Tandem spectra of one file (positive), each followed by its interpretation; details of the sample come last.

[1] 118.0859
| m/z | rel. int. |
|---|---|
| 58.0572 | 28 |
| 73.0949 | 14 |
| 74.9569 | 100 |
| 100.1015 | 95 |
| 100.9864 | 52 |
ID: Tentative composition C5H12NO2+. Some main peaks are unassigned, so the spectrum may be mixed. Observed at 6.8 min.

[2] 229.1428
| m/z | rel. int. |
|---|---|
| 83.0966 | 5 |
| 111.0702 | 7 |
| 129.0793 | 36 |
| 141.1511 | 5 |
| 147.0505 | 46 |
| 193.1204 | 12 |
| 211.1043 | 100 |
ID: Tentative composition C12H21O4+. A better scan would help confirm this. Some main peaks are unassigned, so the spectrum may be mixed. Observed at 6.8 min.

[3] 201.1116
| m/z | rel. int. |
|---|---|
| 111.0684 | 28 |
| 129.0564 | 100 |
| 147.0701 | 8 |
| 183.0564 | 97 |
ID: Tentative composition C10H17O4+. A better scan would help confirm this. Some main peaks are unassigned, so the spectrum may be mixed. Observed at 6.8 min.

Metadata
Organism or sample type: Homo sapiens
Acquired on: LTQ Orbitrap Velos (Thermo Scientific)
Material: maternal plasma
Dataset: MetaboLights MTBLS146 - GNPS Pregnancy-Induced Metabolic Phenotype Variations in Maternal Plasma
Tags: Homo sapiens
